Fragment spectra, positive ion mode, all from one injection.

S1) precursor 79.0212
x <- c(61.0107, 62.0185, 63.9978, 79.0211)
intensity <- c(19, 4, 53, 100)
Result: [M+H]+ of C2H6OS: Dimethyl sulfoxide, C[S+](C)[O-]. Retention 9.2 min.
Ranked candidates for C2H6OS [M+H]+: 0.90 Dimethyl sulfoxide, C[S+](C)[O-]; 0.10 other
Assigned peaks: 79.0211: C2H7OS+ (precursor); 61.0107: C2H5S+ (H2O lost)

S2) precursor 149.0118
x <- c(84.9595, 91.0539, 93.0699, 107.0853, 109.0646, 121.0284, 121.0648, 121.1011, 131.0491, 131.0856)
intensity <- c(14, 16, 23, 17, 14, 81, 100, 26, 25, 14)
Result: Unassigned. Retention 9.2 min.

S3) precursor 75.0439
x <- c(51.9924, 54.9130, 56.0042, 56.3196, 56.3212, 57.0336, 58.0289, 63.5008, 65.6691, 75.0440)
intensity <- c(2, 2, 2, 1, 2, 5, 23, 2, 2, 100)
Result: C3H7O2+; most likely C3H6O2 as [M+H]+. No structure assigned. Retention 9.2 min.

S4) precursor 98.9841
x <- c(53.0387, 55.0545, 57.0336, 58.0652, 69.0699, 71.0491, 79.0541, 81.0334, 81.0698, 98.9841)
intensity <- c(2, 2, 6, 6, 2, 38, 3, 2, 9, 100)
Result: Unknown. Retention 9.2 min.

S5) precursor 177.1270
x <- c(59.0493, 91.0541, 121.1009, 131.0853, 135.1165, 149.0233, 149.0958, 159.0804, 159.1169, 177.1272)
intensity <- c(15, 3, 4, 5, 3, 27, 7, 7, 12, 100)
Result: Ion formula C12H17O+; adduct and structure open. Retention 9.2 min.
Assigned peaks: 177.1272: C12H17O+ (precursor); 159.1169: C12H15+ (H2O lost); 149.0958: C10H13O+ (C2H4 lost); 135.1165: C10H15+ (C2H2O lost); 131.0853: C10H11+ (C2H6O lost); 121.1009: C9H13+ (C3H4O lost); 91.0541: C7H7+ (C5H10O lost); 59.0493: C3H7O+

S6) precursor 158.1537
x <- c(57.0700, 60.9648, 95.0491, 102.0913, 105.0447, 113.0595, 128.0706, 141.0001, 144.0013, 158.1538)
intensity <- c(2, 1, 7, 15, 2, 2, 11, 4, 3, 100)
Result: Ion formula probably C9H20NO+. Retention 9.2 min.

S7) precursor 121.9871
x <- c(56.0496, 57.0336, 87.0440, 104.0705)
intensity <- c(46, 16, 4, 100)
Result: No annotation. Retention 9.3 min.

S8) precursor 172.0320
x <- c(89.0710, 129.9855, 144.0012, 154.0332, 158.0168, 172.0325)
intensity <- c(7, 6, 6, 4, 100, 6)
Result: Likely metal adduct ion. Retention 9.3 min.

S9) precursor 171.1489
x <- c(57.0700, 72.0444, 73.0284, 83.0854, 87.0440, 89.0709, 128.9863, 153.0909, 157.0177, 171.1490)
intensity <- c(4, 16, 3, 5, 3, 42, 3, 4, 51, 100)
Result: Ion formula probably C9H19N2O+. Retention 9.3 min.
Assigned peaks: 171.1490: C9H19N2O+ (precursor); 89.0709: C3H9N2O+ (C6H10 lost); 83.0854: C6H11+ (C3H8N2O lost); 72.0444: C3H6NO+ (C6H13N lost); 57.0700: C4H9+

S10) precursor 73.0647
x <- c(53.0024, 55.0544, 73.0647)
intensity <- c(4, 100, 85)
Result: C4H9O+; most likely C4H8O as [M+H]+. No structure assigned. Likely class: Organooxygen compounds. Retention 9.3 min.
Ranked candidates for C4H8O [M+H]+: 0.47 Butanone, CCC(C)=O; 0.11 2-methylpropanal, CC(C)C=O; 0.42 other
Assigned peaks: 73.0647: C4H9O+ (precursor); 55.0544: C4H7+ (H2O lost)

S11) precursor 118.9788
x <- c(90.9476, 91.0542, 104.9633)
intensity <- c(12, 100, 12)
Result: Losses from the precursor: C2H4 to 90.9476. Retention 9.4 min.

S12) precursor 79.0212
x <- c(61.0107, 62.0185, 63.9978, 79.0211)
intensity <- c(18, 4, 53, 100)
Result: [M+H]+ of C2H6OS: Dimethyl sulfoxide, C[S+](C)[O-]. Retention 9.4 min.
Ranked candidates for C2H6OS [M+H]+: 0.90 Dimethyl sulfoxide, C[S+](C)[O-]; 0.10 other
Assigned peaks: 79.0211: C2H7OS+ (precursor); 61.0107: C2H5S+ (H2O lost)

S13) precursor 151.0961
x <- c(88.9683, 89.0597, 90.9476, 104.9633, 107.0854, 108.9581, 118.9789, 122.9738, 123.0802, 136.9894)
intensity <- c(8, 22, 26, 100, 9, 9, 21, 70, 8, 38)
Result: C6H15O4+; most likely C6H14O4 as [M+H]+. No structure assigned. Some main peaks are unassigned, so the spectrum may be mixed. Retention 9.4 min.

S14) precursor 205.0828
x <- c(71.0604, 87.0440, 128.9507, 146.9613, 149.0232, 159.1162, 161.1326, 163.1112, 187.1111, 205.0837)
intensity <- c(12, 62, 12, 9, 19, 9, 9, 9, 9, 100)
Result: Ion formula C10H14NaO3+; adduct and structure open. Another ion of the same compound would help confirm this. Retention 9.4 min.

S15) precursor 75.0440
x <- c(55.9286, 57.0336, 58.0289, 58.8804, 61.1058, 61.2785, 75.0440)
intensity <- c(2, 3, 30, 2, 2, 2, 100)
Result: C3H7O2+; most likely C3H6O2 as [M+H]+. No structure assigned. Retention 9.5 min.

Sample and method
Acquired on: Q Exactive HF
Preparation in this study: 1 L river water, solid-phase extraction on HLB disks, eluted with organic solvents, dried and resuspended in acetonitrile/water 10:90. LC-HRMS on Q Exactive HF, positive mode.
Material: river surface water
Extract: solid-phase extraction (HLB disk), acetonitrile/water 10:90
Setting: river, Luxembourg monitoring
Method: LC-HRMS Q Exactive HF, positive mode
Data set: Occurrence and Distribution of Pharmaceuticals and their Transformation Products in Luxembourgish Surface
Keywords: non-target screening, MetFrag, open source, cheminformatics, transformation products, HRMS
